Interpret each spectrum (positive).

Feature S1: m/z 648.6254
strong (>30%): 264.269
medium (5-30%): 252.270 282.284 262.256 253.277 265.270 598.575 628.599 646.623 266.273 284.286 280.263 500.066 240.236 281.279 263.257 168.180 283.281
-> Ion formula probably C42H82NO3+. Likely class: Sphingolipids. RT 11.2 min.
Peaks:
- 252.270: C17H34N+
- 264.269: C18H34N+
- 280.263: C18H34NO+

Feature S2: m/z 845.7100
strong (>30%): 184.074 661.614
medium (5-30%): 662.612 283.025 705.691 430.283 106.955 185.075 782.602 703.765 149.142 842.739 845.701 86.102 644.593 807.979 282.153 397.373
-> Tentatively the lipid PC O-40:2 (C48H94NO7P, [M+NH4]+). RT 8.7 min.
Peaks:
- 184.074: C5H15NO4P+
- 845.701: C48H98N2O7P+ precursor

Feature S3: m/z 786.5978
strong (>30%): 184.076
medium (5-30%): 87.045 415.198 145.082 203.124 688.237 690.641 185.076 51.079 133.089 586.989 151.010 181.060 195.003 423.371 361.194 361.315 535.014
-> Ion formula probably C44H85NO8P+. RT 7.6 min.
Peaks:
- 87.045: C4H7O2+
- 184.076: C12H10NO+
- 690.641: C44H84NO4+

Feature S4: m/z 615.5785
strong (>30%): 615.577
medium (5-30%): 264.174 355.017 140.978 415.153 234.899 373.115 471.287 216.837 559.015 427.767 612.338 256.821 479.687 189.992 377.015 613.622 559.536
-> Ion formula probably C38H76N2NaO2+. Another ion of the same compound would help confirm this. RT 13.1 min.

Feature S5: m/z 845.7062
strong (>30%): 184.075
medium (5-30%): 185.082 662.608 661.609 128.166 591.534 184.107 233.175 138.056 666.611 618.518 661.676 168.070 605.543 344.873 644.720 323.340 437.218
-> Tentatively the lipid PC O-40:2 (C48H94NO7P, [M+NH4]+). A better scan would help confirm this. RT 8.8 min.
Peaks:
- 138.056: C7H8NO2+
- 185.082: C9H13O4+
- 233.175: C12H25O4+
- 323.340: C21H43N2+
- 662.608: C42H80NO4+

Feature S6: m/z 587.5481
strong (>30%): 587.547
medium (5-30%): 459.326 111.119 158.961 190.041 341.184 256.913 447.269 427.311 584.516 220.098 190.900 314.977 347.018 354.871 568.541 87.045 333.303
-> Ion formula probably C36H72N2NaO2+. Another ion of the same compound would help confirm this. RT 11.4 min.

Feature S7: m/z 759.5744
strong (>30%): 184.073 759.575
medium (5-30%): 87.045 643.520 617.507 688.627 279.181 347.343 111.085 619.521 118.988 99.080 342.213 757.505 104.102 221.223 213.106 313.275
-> Likely the lipid PC 34:2 (C42H80NO8P, [M+H]+). What was isolated is the M+1 isotope of that ion. RT 10.9 min.

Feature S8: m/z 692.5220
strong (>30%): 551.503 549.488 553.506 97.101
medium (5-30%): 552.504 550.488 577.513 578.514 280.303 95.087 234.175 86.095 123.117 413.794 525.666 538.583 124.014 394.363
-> Ion formula probably C37H75NO8P+. RT 9.5 min.

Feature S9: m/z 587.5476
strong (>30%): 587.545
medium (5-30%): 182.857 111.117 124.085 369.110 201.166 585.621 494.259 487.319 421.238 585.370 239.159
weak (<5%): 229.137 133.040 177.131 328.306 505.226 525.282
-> The ion is C36H72N2NaO2+. Another ion of the same compound would help confirm this. RT 10.4 min.

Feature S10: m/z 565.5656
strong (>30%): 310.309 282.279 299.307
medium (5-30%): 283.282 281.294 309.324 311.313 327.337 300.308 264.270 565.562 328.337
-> [M+H]+ of C36H72N2O2; probably N-[2-(hexadecanoylamino)ethyl]octadecanamide, CCCCCCCCCCCCCCCCCC(=O)NCCNC(=O)CCCCCCCCCCCCCCC or a near isomer. RT 10.4 min.
Peaks:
- 264.270: C18H34N+
- 281.294: C18H37N2+
- 282.279: C18H36NO+
- 299.307: C18H39N2O+
- 309.324: C20H41N2+
- 310.309: C20H40NO+
- 327.337: C20H43N2O+
- 565.562: C36H73N2O2+ precursor
Structure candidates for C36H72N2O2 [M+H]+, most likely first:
- 72% N-[2-(hexadecanoylamino)ethyl]octadecanamide, CCCCCCCCCCCCCCCCCC(=O)NCCNC(=O)CCCCCCCCCCCCCCC
- 28% not listed

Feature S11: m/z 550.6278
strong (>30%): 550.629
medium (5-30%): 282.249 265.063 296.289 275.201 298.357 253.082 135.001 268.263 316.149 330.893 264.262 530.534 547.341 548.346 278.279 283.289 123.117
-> Ion formula probably C38H80N+. A better scan would help confirm this. Much of the strong signal is not assigned to this ion. RT 12.2 min.

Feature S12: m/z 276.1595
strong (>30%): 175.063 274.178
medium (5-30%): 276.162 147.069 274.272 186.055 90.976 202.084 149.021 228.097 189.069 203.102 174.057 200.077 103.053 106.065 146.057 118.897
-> Ion C16H22NO3+, likely [M+H]+ of C16H21NO3; structure open. Much of the strong signal is not assigned to this ion. RT 12.5 min.

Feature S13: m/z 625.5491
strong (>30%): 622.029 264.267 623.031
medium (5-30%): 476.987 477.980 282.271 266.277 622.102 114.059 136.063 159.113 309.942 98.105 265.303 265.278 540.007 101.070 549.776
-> Ion formula probably C37H73N2O5+. A better scan would help confirm this. Much of the strong signal is not assigned to this ion. RT 9.0 min.

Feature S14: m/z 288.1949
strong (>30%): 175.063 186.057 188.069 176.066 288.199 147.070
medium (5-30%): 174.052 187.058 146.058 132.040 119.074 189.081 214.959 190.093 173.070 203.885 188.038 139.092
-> The ion is C18H26NO2+. A better scan would help confirm this. Much of the strong signal is not assigned to this ion. RT 9.2 min.

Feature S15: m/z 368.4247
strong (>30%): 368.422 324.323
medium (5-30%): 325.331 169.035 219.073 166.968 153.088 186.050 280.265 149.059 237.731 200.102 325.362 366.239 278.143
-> Ion formula probably C25H54N+. A better scan would help confirm this. Much of the strong signal is not assigned to this ion. RT 11.9 min.

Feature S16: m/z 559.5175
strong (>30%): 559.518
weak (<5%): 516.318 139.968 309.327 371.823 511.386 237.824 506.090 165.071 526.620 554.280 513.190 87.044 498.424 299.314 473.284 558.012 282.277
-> Ion formula probably C34H68N2NaO2+. Another ion of the same compound would help confirm this. RT 10.5 min.

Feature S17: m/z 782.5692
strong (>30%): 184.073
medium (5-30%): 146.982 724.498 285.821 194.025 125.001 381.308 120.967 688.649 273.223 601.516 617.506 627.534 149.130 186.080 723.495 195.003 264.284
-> Ion C44H81NO8P+, likely [M+H]+ of C44H80NO8P; structure open. Likely class: Glycerophospholipids. RT 9.5 min.
Peaks:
- 125.001: C2H6O4P+
- 184.073: C5H15NO4P+
- 273.223: C19H29O+
- 601.516: C39H69O4+
- 617.506: C39H70O3P+
- 627.534: C41H71O4+
- 723.495: C41H72O8P+

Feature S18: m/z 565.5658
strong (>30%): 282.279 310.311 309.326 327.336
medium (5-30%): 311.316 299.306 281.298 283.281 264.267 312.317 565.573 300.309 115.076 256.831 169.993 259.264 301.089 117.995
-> Ion formula probably C36H73N2O2+. RT 10.2 min.
Peaks:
- 115.076: C6H11O2+
- 259.264: C16H35O2+
- 264.267: C18H34N+
- 282.279: C18H36NO+
- 299.306: C18H39N2O+
- 309.326: C20H41N2+
- 310.311: C20H40NO+
- 327.336: C20H43N2O+
- 565.573: C36H73N2O2+ precursor
Structure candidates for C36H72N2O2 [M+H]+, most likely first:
- 29% N-[2-(hexadecanoylamino)ethyl]octadecanamide, CCCCCCCCCCCCCCCCCC(=O)NCCNC(=O)CCCCCCCCCCCCCCC
- 5% N-[4-(hexadecanoylamino)butyl]hexadecanamide, CCCCCCCCCCCCCCCC(=O)NCCCCNC(=O)CCCCCCCCCCCCCCC
- 66% not listed

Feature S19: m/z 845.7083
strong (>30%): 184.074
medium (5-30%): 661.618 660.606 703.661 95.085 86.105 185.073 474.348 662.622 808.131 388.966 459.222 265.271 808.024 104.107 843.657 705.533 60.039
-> Tentatively the lipid PC O-40:2 (C48H94NO7P, [M+NH4]+). RT 9.3 min.
Peaks:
- 95.085: C7H11+
- 104.107: C5H14NO+
- 660.606: C39H83NO4P+
- 661.618: C43H81O4+

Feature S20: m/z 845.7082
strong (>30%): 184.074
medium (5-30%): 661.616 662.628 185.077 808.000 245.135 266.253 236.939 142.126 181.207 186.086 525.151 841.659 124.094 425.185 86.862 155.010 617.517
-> Tentatively the lipid PC O-40:2 (C48H94NO7P, [M+NH4]+). RT 9.2 min.
Peaks:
- 155.010: C3H8O5P+
- 184.074: C5H15NO4P+
- 661.616: C43H81O4+
- 662.628: C46H80NO+

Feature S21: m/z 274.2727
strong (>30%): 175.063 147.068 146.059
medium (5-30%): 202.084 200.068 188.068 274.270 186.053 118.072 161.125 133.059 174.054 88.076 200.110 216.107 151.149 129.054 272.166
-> Ion formula probably C16H36NO2+. A better scan would help confirm this. Much of the strong signal is not assigned to this ion. RT 11.2 min.

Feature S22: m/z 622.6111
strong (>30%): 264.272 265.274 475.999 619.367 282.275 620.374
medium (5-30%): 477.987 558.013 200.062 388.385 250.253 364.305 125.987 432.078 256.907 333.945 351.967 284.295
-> Ion formula probably C40H80NO3+. Much of the strong signal is not assigned to this ion. RT 10.9 min.

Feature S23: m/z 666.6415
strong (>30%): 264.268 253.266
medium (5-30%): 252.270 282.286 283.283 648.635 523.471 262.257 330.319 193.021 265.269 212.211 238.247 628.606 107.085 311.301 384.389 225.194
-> Likely the lipid Cer 42:1;O3 (C42H83NO4, [M+H]+). Much of the strong signal is not assigned to this ion. RT 10.1 min.

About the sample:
MS platform: maXis
Run type: blank
Dataset: CF Strains ASM Media
Accession: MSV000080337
